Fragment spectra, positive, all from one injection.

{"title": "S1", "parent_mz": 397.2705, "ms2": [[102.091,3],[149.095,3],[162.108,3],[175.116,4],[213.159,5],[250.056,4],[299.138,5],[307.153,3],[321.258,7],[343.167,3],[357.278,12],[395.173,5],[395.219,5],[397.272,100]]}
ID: Ion formula probably C26H37O3+. This scan alone may not settle the call. Retention time: 4.5 min.

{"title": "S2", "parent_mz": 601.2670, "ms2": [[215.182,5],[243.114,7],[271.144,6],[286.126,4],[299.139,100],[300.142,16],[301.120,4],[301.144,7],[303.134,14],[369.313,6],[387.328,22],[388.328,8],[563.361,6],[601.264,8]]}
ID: Ion formula probably C33H37N4O7+. This scan alone may not settle the call. (p = 0.73). Retention time: 4.7 min.
Assigned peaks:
601.264 precursor
303.134 C16H19N2O4+
301.120 C21H17O2+
299.139 C17H19N2O3+
271.144 C16H19N2O2+

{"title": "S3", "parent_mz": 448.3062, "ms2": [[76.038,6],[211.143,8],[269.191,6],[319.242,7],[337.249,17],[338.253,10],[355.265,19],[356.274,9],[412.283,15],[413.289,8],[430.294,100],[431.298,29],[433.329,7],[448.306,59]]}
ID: [M+H-H2O]+ of C26H43NO6; a weak lead is glycocholic acid, CC(CCC(=O)NCC(=O)O)C1CCC2C3C(O)CC4CC(O)CCC4(C)C3CC(O)C12C or something close to it. Likely class: Steroids and steroid derivatives. This scan alone may not settle the call. (p = 0.51). Retention time: 4.6 min.
Assigned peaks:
448.306 precursor
430.294 C26H40NO4+
412.283 C26H38NO3+
337.249 C24H33O+
319.242 C24H31+
76.038 C2H6NO2+

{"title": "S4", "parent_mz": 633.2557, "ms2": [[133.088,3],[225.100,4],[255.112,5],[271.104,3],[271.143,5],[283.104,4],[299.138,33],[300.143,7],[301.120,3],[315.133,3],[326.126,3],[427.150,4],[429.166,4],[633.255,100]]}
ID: Ion formula probably C33H37N4O9+. (p = 0.54). Retention time: 4.7 min.
Assigned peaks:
326.126 C21H16N3O+
315.133 C17H19N2O4+
301.120 C21H17O2+
299.138 C17H19N2O3+
271.143 C16H19N2O2+
255.112 C15H15N2O2+
225.100 C14H13N2O+

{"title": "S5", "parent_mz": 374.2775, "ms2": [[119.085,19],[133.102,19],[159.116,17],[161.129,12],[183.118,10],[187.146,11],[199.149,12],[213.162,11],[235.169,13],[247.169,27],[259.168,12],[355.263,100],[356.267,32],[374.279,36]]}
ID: By mass alone: 159.116 C12H15+, 119.085 C9H11+. Formula: undetermined. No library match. Retention time: 4.4 min.

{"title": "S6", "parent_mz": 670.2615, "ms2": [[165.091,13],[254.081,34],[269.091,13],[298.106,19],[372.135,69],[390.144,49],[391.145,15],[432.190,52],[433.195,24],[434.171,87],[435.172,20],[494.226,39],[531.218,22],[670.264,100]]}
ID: Mass differences fit C6H8O6 to 494.226. By mass alone: 165.091 C10H13O2+. Formula: undetermined. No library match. Retention time: 4.4 min.

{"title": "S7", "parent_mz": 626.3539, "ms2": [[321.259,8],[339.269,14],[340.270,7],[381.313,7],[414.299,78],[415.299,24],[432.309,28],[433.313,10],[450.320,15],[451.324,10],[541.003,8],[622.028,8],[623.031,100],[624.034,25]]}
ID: C32H52NO11+; most likely C32H51NO11 as [M+H]+. No structure assigned. Likely class: Steroids and steroid derivatives. (p = 0.93). Retention time: 4.4 min.
Structure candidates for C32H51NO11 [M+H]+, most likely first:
Glycochenodeoxycholic acid 3-glucuronide, CC(CCC(=O)NCC(=O)O)C1CCC2C3C(O)CC4CC(OC5OC(C(=O)O)C(O)C(O)C5O)CCC4(C)C3CCC12C, p=23%
CC(CCC(=O)NCC(=O)O)C1CCC2C3CCC4CC(OC5OC(C(=O)O)C(O)C(O)C5O)CCC4(C)C3CC(O)C12C (in silico), p=8%
not listed, p=69%
Assigned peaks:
451.324 C23H47O8+
450.320 C26H44NO5+
432.309 C26H42NO4+
415.299 C30H39O+
414.299 C26H40NO3+
381.313 C27H41O+

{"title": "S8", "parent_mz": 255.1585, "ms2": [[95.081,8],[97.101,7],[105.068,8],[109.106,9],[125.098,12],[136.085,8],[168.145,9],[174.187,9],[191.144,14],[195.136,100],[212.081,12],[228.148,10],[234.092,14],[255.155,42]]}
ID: Ion formula probably C14H23O4+. (p = 0.58). Retention time: 4.6 min.
Assigned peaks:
195.136 C12H19O2+
97.101 C7H13+

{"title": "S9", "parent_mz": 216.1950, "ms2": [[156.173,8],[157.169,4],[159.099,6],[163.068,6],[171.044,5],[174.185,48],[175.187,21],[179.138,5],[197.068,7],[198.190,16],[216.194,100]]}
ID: Ion formula probably C12H26NO2+. Retention time: 4.6 min.

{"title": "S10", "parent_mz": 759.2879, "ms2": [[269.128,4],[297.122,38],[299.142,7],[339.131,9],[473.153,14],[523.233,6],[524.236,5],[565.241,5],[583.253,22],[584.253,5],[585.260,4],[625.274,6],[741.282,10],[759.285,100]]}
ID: Ion formula probably C39H43N4O12+. Likely class: Tetrapyrroles and derivatives. This scan alone may not settle the call. (p = 0.77). Retention time: 4.4 min.
Assigned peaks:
759.285 precursor
584.253 C37H34N3O4+
583.253 C33H35N4O6+
524.236 C28H34N3O7+
473.153 C23H25N2O9+
339.131 C19H19N2O4+
299.142 C22H19O+
297.122 C17H17N2O3+
269.128 C16H17N2O2+

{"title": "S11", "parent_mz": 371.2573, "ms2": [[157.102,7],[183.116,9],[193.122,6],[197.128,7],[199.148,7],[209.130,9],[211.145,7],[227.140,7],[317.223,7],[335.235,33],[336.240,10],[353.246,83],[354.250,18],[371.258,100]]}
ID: The ion is C24H35O3+. This scan alone may not settle the call. (p = 0.98). Retention time: 4.5 min.
Assigned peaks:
371.258 precursor
353.246 C24H33O2+
335.235 C24H31O+
199.148 C15H19+
193.122 C12H17O2+
183.116 C14H15+

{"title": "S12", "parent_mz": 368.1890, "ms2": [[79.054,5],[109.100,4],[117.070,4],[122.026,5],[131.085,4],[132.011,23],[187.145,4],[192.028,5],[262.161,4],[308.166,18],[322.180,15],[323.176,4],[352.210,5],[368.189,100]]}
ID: Ion formula probably C19H30NO4S+. (p = 0.72). Retention time: 4.5 min.
Assigned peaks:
368.189 precursor
322.180 C18H28NO2S+
308.166 C17H26NO2S+
262.161 C16H24NS+
192.028 C9H6NO4+
132.011 C4H6NO2S+
131.085 C10H11+
122.026 C3H8NO2S+
117.070 C9H9+
109.100 C8H13+
79.054 C6H7+

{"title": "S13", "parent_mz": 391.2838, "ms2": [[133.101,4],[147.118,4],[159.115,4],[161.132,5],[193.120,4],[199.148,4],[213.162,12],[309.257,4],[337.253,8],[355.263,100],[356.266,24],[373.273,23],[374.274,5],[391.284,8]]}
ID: [M+H-H2O]+ of C24H40O5; probably cholic acid, CC(CCC(=O)O)C1CCC2C3C(O)CC4CC(O)CCC4(C)C3CC(O)C12C or a near isomer. Likely class: Steroids and steroid derivatives. (p = 0.77). Retention time: 4.8 min.
Structure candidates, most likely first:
cholic acid, CC(CCC(=O)O)C1CCC2C3C(O)CC4CC(O)CCC4(C)C3CC(O)C12C as [M+H-H2O]+, p=37%
CC(CCC(=O)O)C1CCC2C3CCC4CC(O)CCC4(C)C34OC4CC12C as [M+H]+, p=4%
3beta-Hydroxy-11-oxo-5beta-cholan-24-oic Acid, CC(CCC(=O)O)C1CCC2C3CCC4CC(O)CCC4(C)C3C(=O)CC12C as [M+H]+, p=4%
CC(CCC(=O)O)C1CCC2C3C(O)CC4CC(O)CCC4(C)C3C(O)CC12C as [M+H-H2O]+, p=4%
3alpha,12alpha,15alpha-Trihydroxy-5beta-cholan-24-oic Acid, CC(CCC(=O)O)C1CC(O)C2C3CCC4CC(O)CCC4(C)C3CC(O)C12C as [M+H-H2O]+, p=4%
not listed, p=47%
Assigned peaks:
391.284 precursor
373.273 C24H37O3+
355.263 C24H35O2+
337.253 C24H33O+
213.162 C16H21+
161.132 C12H17+
133.101 C10H13+

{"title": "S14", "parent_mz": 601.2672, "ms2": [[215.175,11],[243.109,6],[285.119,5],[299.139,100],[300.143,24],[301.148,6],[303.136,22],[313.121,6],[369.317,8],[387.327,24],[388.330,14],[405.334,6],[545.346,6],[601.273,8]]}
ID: Ion formula probably C33H37N4O7+. This scan alone may not settle the call. (p = 0.69). Retention time: 4.6 min.
Assigned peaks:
313.121 C22H17O2+
303.136 C21H19O2+
299.139 C17H19N2O3+
215.175 C11H23N2O2+

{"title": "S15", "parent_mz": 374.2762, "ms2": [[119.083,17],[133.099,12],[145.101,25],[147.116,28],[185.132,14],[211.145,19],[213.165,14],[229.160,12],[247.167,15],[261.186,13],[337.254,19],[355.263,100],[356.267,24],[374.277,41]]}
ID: By mass alone: 147.116 C11H15+, 145.101 C11H13+. Formula: undetermined. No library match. Retention time: 4.4 min.

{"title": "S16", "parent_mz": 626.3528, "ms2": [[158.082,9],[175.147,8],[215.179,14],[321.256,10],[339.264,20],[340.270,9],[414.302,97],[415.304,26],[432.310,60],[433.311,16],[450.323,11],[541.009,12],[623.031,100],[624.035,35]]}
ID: C32H52NO11+; most likely C32H51NO11 as [M+H]+. No structure assigned. Retention time: 4.4 min.

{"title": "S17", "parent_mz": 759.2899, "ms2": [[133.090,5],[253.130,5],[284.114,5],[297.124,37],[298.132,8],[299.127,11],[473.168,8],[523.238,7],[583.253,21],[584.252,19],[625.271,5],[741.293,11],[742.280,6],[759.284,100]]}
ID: Ion formula probably C39H43N4O12+. This scan alone may not settle the call. (p = 0.75). Retention time: 4.4 min.
Assigned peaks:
759.284 precursor
742.280 C39H42N4O11+•
584.252 C37H34N3O4+
583.253 C33H35N4O6+
473.168 C27H25N2O6+
298.132 C20H16N3+
297.124 C20H15N3+•
284.114 C16H16N2O3+•
253.130 C13H19NO4+•

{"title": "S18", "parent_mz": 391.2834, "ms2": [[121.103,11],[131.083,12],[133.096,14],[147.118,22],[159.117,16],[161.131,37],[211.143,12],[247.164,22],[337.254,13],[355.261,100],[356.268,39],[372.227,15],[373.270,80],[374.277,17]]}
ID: The ion is C24H39O4+. This scan alone may not settle the call. Retention time: 4.4 min.

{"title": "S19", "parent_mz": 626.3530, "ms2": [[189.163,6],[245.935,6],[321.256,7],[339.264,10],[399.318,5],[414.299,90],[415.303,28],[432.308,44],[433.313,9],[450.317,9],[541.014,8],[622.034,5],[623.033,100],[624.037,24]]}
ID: C32H52NO11+; most likely C32H51NO11 as [M+H]+. No structure assigned. Retention time: 4.4 min.

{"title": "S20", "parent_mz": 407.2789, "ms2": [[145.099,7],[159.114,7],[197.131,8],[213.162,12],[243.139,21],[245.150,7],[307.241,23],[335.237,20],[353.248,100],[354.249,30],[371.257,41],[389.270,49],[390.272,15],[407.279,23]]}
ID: [M+H]+ of C24H38O5; best candidate, uncertain: 3-alpha-7-beta-12-keto, CC(CCC(=O)O)C1CCC2C3C(O)CC4CC(O)CCC4(C)C3CC(=O)C12C. Likely class: Steroids and steroid derivatives. (p = 0.57). Retention time: 4.5 min.
Structure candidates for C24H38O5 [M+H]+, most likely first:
3-alpha-7-beta-12-keto, CC(CCC(=O)O)C1CCC2C3C(O)CC4CC(O)CCC4(C)C3CC(=O)C12C, p=57%
3alpha,12beta-Dihydroxy-11-oxo-5beta-cholan-24-oic Acid, CC(CCC(=O)O)C1CCC2C3CCC4CC(O)CCC4(C)C3C(=O)C(O)C12C, p=5%
CC(CCC(=O)O)C1CC(=O)C2C3CCC4CC(O)CCC4(C)C3CC(O)C12C, p=4%
not listed, p=34%
Assigned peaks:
407.279 precursor
371.257 C24H35O3+
353.248 C24H33O2+
335.237 C24H31O+
307.241 C23H31+
213.162 C16H21+
197.131 C15H17+

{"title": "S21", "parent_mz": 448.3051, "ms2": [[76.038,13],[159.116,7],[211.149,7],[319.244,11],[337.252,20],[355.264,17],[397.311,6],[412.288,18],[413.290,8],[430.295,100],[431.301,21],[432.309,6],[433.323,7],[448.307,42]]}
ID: C26H42NO5+; most likely C26H41NO5 as [M+H]+. No structure assigned. Likely class: Steroids and steroid derivatives. (p = 0.90). Retention time: 4.6 min.
Assigned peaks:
448.307 precursor
430.295 C26H40NO4+
337.252 C24H33O+
159.116 C12H15+
76.038 C2H6NO2+

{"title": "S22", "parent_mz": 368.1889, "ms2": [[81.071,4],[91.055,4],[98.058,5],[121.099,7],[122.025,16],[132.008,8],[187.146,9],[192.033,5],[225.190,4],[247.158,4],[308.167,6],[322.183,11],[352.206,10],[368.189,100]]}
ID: Ion formula probably C19H30NO4S+. This scan alone may not settle the call. Retention time: 4.5 min.

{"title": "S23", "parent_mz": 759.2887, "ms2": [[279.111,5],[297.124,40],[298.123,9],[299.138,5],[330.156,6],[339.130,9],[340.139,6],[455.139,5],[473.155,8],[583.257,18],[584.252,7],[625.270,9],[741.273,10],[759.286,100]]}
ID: Ion formula probably C39H43N4O12+. Likely class: Tetrapyrroles and derivatives. (p = 0.78). Retention time: 4.4 min.
Assigned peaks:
759.286 precursor
741.273 C39H41N4O11+
584.252 C37H34N3O4+
455.139 C18H23N4O10+
340.139 C16H22NO7+
330.156 C18H22N2O4+•
299.138 C17H19N2O3+
297.124 C20H15N3+•
279.111 C17H15N2O2+

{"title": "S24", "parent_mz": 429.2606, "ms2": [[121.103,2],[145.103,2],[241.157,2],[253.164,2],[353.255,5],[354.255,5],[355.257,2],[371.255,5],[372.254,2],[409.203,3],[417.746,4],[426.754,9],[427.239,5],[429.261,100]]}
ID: Ion formula probably C24H38NaO5+. This scan alone may not settle the call. Retention time: 4.5 min.

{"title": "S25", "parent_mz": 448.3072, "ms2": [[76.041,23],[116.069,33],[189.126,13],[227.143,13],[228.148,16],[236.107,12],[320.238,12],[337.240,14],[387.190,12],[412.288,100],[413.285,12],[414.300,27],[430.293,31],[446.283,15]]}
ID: The ion is C26H42NO5+. This scan alone may not settle the call. Retention time: 4.4 min.

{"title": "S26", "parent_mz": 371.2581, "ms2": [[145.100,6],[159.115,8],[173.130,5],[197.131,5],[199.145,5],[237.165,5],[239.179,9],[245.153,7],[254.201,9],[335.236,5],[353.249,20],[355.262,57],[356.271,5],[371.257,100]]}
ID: The ion is C24H35O3+. Possibly formed in the source. Retention time: 4.7 min.

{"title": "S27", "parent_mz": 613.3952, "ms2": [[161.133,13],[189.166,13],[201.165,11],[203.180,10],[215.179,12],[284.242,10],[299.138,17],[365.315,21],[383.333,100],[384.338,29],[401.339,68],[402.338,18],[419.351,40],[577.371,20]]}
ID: The ion is C33H57O10+. This scan alone may not settle the call. Retention time: 4.7 min.

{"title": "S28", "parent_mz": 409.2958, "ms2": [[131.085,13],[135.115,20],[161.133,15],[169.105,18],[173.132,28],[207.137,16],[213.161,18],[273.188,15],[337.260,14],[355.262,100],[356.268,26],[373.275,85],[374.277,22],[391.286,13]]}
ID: The ion is C24H41O5+. Retention time: 4.7 min.

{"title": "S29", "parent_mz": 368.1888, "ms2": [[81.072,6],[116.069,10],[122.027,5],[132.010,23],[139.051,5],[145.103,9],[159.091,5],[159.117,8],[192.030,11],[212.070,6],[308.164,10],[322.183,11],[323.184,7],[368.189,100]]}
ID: Ion formula probably C19H30NO4S+. This scan alone may not settle the call. Retention time: 4.5 min.

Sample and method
Organism: Homo sapiens
Mass spectrometer: maXis impact HD
Material: stool (fecal swab)
Method: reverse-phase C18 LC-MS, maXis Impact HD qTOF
Extract: 90% ethanol-water
Study: American Gut Phase 1 - Metabolomics
